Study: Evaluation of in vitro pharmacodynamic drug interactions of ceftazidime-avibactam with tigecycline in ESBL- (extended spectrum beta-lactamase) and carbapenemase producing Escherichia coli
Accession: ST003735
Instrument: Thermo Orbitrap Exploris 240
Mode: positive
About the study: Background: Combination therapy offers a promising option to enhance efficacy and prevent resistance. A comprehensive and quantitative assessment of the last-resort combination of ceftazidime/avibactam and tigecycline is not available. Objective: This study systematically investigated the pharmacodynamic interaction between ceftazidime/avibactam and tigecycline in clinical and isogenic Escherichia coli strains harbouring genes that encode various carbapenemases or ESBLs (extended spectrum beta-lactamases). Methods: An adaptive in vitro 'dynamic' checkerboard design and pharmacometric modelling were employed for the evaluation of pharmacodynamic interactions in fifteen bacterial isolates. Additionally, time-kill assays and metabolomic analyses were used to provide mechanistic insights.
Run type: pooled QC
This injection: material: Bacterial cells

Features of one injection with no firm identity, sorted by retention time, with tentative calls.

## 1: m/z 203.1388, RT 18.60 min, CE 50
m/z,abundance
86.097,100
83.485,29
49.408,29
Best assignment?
C9H19N2O3+; most likely C9H18N2O3 as [M+H]+. No structure assigned. This scan alone may not settle the call. Estimated probability 0.92.
Chance of each structure for C9H18N2O3 [M+H]+: Ala-Leu, CC(C)CC(NC(=O)C(C)N)C(=O)O (48%) | Ala-Ile, CCC(C)C(NC(=O)C(C)N)C(=O)O (9%) | other (43%)
Fragment ions: 86.097: C5H12N+

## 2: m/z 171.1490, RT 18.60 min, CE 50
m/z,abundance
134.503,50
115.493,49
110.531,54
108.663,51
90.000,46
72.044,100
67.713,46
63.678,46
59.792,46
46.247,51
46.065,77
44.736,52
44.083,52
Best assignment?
C9H19N2O+; most likely C9H18N2O as [M+H]+. No structure assigned. Some main peaks are unassigned, so the spectrum may be mixed.

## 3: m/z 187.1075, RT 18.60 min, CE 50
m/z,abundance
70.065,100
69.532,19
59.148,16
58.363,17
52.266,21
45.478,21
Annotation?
C8H15N2O3+; most likely C8H14N2O3 as [M+H]+. No structure assigned. Likely class: Carboxylic acids and derivatives. This scan alone may not settle the call. Estimated probability 0.78.
Chance of each structure for C8H14N2O3 [M+H]+: Alanyl-proline, CC(N)C(=O)N1CCCC1C(=O)O (31%) | Methyl prolylglycinate, COC(=O)CNC(=O)C1CCCN1 (4%) | other (65%)
Fragment ions: 70.065: C4H8N+

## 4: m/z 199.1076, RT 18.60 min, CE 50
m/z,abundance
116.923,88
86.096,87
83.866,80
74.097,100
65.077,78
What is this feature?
Composition C9H15N2O3+; not identified further. This scan alone may not settle the call. Some main peaks are unassigned, so the spectrum may be mixed. The spectrum may be mixed.

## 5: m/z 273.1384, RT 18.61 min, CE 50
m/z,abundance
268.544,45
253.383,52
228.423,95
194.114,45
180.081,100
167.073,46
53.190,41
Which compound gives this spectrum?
Composition C19H17N2+; not identified further. This scan alone may not settle the call. Some main peaks are unassigned, so the spectrum may be mixed.

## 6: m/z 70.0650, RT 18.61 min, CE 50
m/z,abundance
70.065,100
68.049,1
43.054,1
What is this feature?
Composition C4H8N+; not identified further. May be an in-source fragment. Estimated probability 0.99.
Fragment ions: 43.054: C3H7+ (loss of HCN) | 70.065: C4H8N+ (precursor)

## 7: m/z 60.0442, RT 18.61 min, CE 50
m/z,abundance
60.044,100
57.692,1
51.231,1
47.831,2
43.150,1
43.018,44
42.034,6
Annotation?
[M+H]+ of C2H5NO; a weak lead is Acetamide, CC(N)=O or something close to it. Estimated probability 0.52.
Chance of each structure for C2H5NO [M+H]+: Acetamide, CC(N)=O (48%) | other (52%)
Fragment ions: 42.034: C2H4N+ (loss of H2O) | 43.018: C2H3O+ (loss of NH3) | 60.044: C2H6NO+ (precursor)

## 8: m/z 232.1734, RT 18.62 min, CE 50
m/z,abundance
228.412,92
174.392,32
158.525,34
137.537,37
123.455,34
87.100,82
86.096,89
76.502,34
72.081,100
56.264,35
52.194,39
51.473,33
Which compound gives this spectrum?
Composition C11H23N2O3+; not identified further. What was isolated is the M+1 isotope of that ion.

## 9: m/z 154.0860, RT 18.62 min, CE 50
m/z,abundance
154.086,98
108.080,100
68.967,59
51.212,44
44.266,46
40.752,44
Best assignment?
Composition C8H12NO2+; not identified further. This scan alone may not settle the call.

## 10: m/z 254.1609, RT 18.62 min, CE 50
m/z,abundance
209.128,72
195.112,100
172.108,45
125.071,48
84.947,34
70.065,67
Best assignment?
Best ion formula, uncertain: C11H20N5O2+. This spectrum alone may not be enough to confirm it. Estimated probability 0.82. The spectrum may be mixed.
Chance of each structure for C11H19N5O2 [M+H]+: Verpacamide A, NC(N)=NCCCC1NC(=O)C2CCCN2C1=O (47%) | other (53%)
Fragment ions: 70.065: C4H8N+ | 125.071: C6H9N2O+ | 172.108: C7H14N3O2+ (loss of C4H6N2) | 195.112: C10H15N2O2+ (loss of CH5N3)

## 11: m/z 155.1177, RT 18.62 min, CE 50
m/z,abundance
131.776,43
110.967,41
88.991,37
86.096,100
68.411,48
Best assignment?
C8H15N2O+; most likely C8H14N2O as [M+H]+. No structure assigned. Some main peaks are unassigned, so the spectrum may be mixed.

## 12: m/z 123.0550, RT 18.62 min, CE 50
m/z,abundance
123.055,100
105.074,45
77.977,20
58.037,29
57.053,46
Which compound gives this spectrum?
Best ion formula, uncertain: C6H7N2O+. This scan alone may not settle the call. Some main peaks are unassigned, so the spectrum may be mixed. The spectrum may be mixed.

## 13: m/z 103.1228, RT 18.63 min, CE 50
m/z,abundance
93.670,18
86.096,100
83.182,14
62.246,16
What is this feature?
C5H15N2+; most likely C5H14N2 as [M+H]+. No structure assigned. This scan alone may not settle the call. Estimated probability 0.78.
Chance of each structure for C5H14N2 [M+H]+: Cadaverine, NCCCCCN (33%) | Dimethylaminopropylamine, CN(C)CCCN (5%) | N'-methyl-N'-propan-2-ylmethanediamine, CC(C)N(C)CN (4%) | other (58%)
Fragment ions: 86.096: C5H12N+ (loss of NH3)

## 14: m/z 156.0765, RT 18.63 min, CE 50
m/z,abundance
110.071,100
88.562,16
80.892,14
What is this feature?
[M+H]+ of C6H9N3O2; best candidate, uncertain: histidine, NC(Cc1c[nH]cn1)C(=O)O. Likely class: Carboxylic acids and derivatives. This scan alone may not settle the call. Estimated probability 0.70.
Chance of each structure for C6H9N3O2 [M+H]+: histidine, NC(Cc1c[nH]cn1)C(=O)O (70%) | other (30%)
Fragment ions: 110.071: C5H8N3+ (loss of CH2O2)

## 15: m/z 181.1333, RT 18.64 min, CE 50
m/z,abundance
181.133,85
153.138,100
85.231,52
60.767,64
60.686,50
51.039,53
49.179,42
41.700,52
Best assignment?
Composition C10H17N2O+; not identified further. This scan alone may not settle the call. Some main peaks are unassigned, so the spectrum may be mixed.
